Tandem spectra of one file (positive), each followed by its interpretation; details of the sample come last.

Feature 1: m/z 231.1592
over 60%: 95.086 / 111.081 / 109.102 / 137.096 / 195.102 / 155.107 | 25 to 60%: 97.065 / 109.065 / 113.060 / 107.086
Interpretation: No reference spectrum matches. No confident formula. By mass alone: 113.060 C6H9O2+, 111.081 C7H11O+, 109.102 C8H13+, 97.065 C6H9O+, 95.086 C7H11+. Elutes at 11.0 min.

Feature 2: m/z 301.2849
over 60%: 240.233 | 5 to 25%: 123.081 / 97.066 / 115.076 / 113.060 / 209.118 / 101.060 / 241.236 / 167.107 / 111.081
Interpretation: Peaks explained: 240.233 C15H30NO+, 123.081 C8H11O+. Best ion formula, uncertain: C17H37N2O2+. Elutes at 11.0 min.
Possible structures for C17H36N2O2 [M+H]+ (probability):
- lauramidopropyl dimethylamine oxide, CCCCCCCCCCCC(=O)NCCC[N+](C)(C)[O-] 0.38
- none of these 0.62

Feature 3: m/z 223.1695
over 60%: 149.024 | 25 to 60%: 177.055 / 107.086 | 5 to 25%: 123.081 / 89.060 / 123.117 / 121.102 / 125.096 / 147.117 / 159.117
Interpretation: Peaks explained: 123.117 C9H15+, 123.081 C8H11O+, 107.086 C8H11+. Best ion formula, uncertain: C14H23O2+. Elutes at 11.0 min.
Possible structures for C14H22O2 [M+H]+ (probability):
- Kobusone, CC1(C)CC2C(=O)CCC3OC3(C)CCC21 0.09
- CC(=O)CC1CCC(C)C2CCC3(C)OC123 0.03
- none of these 0.88

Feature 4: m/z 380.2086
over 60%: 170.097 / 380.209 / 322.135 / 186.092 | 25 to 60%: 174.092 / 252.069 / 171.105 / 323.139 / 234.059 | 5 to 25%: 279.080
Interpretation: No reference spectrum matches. No confident formula. Elutes at 11.1 min.

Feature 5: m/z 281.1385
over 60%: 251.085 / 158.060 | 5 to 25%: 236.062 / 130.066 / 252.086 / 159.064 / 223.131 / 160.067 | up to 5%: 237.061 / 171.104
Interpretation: Best ion formula, uncertain: C15H21O5+. The call may need more than this one scan. Much of the strong signal is not assigned to this ion. Elutes at 11.0 min.

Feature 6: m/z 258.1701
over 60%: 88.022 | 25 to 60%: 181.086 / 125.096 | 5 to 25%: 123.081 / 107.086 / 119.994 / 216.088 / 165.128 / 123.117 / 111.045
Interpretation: Peaks explained: 181.086 C10H13O3+, 165.128 C11H17O+, 125.096 C8H13O+, 123.117 C9H15+, 123.081 C8H11O+, 107.086 C8H11+. Best ion formula, uncertain: C13H24NO4+. Elutes at 11.0 min.

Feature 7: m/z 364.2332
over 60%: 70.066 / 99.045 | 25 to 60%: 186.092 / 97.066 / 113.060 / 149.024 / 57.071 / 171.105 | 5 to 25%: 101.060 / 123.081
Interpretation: Fragment formulas: 186.092 C12H12NO+, 99.045 C5H7O2+, 97.066 C6H9O+, 70.066 C4H8N+. Best ion formula, uncertain: C17H34NO7+. Elutes at 11.1 min.

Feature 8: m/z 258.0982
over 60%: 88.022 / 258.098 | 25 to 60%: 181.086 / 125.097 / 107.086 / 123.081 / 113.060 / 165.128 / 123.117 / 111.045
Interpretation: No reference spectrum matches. No confident formula. By mass alone: 125.097 C8H13O+, 123.081 C8H11O+, 113.060 C6H9O2+, 111.045 C6H7O2+. Elutes at 11.0 min.

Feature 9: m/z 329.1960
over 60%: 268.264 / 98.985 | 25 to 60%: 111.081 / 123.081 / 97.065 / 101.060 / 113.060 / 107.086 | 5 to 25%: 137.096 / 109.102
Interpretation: Fragment formulas: 123.081 C8H11O+, 113.060 C6H9O2+, 111.081 C7H11O+, 107.086 C8H11+, 101.060 C5H9O2+, 97.065 C6H9O+. Best ion formula, uncertain: C17H29O6+. Elutes at 11.0 min.

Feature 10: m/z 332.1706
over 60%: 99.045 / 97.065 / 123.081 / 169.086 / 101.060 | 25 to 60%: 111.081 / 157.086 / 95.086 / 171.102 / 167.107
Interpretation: Peaks explained: 169.086 C9H13O3+, 123.081 C8H11O+, 99.045 C5H7O2+, 97.065 C6H9O+. Likely formula C15H22O7 ([M+NH4]+, ion C15H26NO7+). Elutes at 11.1 min.

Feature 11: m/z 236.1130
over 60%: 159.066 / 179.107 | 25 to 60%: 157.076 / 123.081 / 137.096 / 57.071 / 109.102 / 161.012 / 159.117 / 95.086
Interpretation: Fragment formulas: 159.066 C7H11O4+, 123.081 C8H11O+, 109.102 C8H13+, 57.071 C4H9+. Best ion formula, uncertain: C9H18NO6+. Elutes at 11.0 min.

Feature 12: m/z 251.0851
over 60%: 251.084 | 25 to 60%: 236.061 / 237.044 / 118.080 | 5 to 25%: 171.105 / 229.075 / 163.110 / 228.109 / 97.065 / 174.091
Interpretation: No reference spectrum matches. No confident formula. By mass alone: 97.065 C6H9O+. Elutes at 11.0 min.

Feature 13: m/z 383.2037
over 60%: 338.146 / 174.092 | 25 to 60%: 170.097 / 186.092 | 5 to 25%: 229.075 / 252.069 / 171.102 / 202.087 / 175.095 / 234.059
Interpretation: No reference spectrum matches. No confident formula. Losses from the precursor: C2H7N to 338.146. Elutes at 11.0 min.

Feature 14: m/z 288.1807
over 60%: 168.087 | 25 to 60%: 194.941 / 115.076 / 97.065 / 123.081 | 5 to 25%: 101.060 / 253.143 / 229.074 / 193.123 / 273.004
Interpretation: Fragments: 193.123 C12H17O2+, 168.087 C5H14NO5+, 123.081 C8H11O+, 115.076 C6H11O2+, 101.060 C5H9O2+, 97.065 C6H9O+. Best ion formula, uncertain: C14H26NO5+. Elutes at 11.0 min.

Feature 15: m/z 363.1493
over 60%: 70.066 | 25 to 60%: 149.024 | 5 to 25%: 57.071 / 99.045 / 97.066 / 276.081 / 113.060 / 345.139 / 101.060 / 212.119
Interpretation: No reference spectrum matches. Tentative formulas, best first: C17H23N4O3S+ 0.57. The first would be C17H22N4O3S as [M+H]+. Assuming C17H23N4O3S+: peaks explained: 149.024 C8H5O3+, 70.066 C4H8N+, 57.071 C4H9+. Elutes at 11.0 min.

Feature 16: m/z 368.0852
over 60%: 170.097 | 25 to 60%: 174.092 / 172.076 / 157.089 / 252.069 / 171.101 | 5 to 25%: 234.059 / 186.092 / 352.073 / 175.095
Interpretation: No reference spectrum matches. No confident formula. Elutes at 11.0 min.

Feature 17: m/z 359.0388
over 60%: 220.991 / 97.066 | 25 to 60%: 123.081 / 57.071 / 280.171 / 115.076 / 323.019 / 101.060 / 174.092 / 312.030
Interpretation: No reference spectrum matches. No confident formula. Losses from the precursor: 2 H2O to 323.019. By mass alone: 123.081 C8H11O+, 115.076 C6H11O2+, 101.060 C5H9O2+, 97.066 C6H9O+, 57.071 C4H9+. Elutes at 11.1 min.

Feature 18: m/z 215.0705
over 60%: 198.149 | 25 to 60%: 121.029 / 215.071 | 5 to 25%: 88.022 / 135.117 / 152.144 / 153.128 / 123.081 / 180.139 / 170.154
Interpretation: Best ion formula, uncertain: C13H11O3+. This ion alone may not settle the call. Much of the strong signal is not assigned to this ion. Elutes at 11.0 min.

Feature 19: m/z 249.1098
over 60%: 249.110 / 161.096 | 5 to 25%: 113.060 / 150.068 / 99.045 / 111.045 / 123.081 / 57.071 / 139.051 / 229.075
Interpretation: Best ion formula, uncertain: C12H18NaO4+. Elutes at 11.1 min.
Possible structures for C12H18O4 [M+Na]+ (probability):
- Dibutyl squarate, CCCCOc1c(OCCCC)c(=O)c1=O 0.30
- diethyl (1S,2S)-4-methylidenecyclopentane-1,2-dicarboxylate, C=C1CC(C(=O)OCC)C(C(=O)OCC)C1 0.06
- ethyl 4-cyclohexyl-2,4-dioxobutanoate, CCOC(=O)C(=O)CC(=O)C1CCCCC1 0.03
- none of these 0.61

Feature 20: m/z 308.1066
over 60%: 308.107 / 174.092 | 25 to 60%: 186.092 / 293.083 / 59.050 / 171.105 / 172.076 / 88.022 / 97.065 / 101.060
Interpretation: Best ion formula, uncertain: C14H18N3O3S+. Likely class: Naphthalenes. This scan alone may not settle the call. Elutes at 11.0 min.

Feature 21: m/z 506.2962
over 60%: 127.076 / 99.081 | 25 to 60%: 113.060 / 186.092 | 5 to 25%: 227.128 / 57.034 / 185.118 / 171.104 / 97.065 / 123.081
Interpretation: Best ion formula, uncertain: C24H44NO10+. Elutes at 11.0 min.

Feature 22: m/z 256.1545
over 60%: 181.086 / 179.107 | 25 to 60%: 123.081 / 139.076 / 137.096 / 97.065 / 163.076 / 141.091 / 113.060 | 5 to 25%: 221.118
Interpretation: Main product ions: 181.086 C10H13O3+, 179.107 C11H15O2+, 139.076 C8H11O2+, 123.081 C8H11O+. Best ion formula, uncertain: C13H22NO4+. Elutes at 11.0 min.

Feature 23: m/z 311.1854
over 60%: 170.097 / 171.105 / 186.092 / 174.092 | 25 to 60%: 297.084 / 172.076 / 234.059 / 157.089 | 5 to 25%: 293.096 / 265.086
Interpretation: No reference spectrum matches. No confident formula. Elutes at 11.1 min.

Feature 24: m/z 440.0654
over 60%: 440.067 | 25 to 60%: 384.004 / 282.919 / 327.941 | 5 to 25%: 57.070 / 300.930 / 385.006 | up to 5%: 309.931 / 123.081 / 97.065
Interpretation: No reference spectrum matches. No confident formula. Losses from the precursor: C4H8 to 384.004. By mass alone: 123.081 C8H11O+, 57.070 C4H9+. Elutes at 11.0 min.

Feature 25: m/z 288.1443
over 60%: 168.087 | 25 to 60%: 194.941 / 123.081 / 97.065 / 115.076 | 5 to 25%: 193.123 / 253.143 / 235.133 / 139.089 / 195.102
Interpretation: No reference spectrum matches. No confident formula. By mass alone: 123.081 C8H11O+, 115.076 C6H11O2+, 97.065 C6H9O+. Elutes at 11.0 min.

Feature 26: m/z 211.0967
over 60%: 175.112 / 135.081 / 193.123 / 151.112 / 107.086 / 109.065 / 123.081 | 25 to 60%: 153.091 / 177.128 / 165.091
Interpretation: Main product ions: 135.081 C9H11O+, 107.086 C8H11+. Likely formula C11H14O4 ([M+H]+, ion C11H15O4+). Elutes at 11.0 min.

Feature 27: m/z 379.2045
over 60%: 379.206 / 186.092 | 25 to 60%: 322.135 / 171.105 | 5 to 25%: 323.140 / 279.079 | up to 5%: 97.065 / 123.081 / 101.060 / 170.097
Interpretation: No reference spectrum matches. No confident formula. By mass alone: 123.081 C8H11O+, 97.065 C6H9O+. Elutes at 11.0 min.

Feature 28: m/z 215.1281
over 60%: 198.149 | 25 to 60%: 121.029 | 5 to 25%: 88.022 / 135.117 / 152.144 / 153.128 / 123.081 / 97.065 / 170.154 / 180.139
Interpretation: Fragments: 153.128 C10H17O+, 135.117 C10H15+, 123.081 C8H11O+. Best ion formula, uncertain: C11H19O4+. Much of the strong signal is not assigned to this ion. Elutes at 11.0 min.

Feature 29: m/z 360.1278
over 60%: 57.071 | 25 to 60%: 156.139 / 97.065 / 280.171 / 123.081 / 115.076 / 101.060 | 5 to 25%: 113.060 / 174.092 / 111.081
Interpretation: Best ion formula, uncertain: C19H22NO4S+. The call may need more than this one scan. Elutes at 11.0 min.
Possible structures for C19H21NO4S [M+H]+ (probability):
- CNCCC=C1c2ccccc2CCc2ccc(OS(=O)(=O)O)cc21 (in silico) 0.07
- CNCCC=C1c2ccccc2CCc2cc(OS(=O)(=O)O)ccc21 (in silico) 0.04
- none of these 0.89

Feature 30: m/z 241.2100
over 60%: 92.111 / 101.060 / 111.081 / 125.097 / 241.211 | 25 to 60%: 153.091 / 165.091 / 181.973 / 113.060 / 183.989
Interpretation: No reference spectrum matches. No confident formula. Elutes at 11.1 min.

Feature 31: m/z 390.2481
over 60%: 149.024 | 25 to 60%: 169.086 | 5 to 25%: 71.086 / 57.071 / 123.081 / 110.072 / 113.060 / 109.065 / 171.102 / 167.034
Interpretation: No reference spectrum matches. No confident formula. By mass alone: 113.060 C6H9O2+, 110.072 C5H8N3+, 109.065 C7H9O+, 71.086 C5H11+, 57.071 C4H9+. Elutes at 11.1 min.

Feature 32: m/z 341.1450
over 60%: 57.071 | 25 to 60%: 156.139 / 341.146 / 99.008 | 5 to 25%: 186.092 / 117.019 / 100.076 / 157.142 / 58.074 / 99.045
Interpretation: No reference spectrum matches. No confident formula. By mass alone: 100.076 C5H10NO+, 99.045 C5H7O2+, 99.008 C4H3O3+, 57.071 C4H9+. Elutes at 11.1 min.

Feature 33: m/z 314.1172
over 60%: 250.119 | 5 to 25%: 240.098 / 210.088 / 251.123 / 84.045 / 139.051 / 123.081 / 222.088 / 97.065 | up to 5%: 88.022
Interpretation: Fragment formulas: 250.119 C12H16N3O3+, 240.098 C10H14N3O4+, 210.088 C9H12N3O3+, 139.051 C6H7N2O2+, 123.081 C8H11O+, 84.045 C4H6NO+. Best ion formula, uncertain: C13H20N3O4S+. Elutes at 11.1 min.

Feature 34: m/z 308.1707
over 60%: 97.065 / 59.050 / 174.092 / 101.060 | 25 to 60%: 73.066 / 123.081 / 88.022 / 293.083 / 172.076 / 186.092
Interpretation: Best ion formula, uncertain: C13H26NO7+. Elutes at 11.1 min.

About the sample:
Source given for the study: environmental samples
Sample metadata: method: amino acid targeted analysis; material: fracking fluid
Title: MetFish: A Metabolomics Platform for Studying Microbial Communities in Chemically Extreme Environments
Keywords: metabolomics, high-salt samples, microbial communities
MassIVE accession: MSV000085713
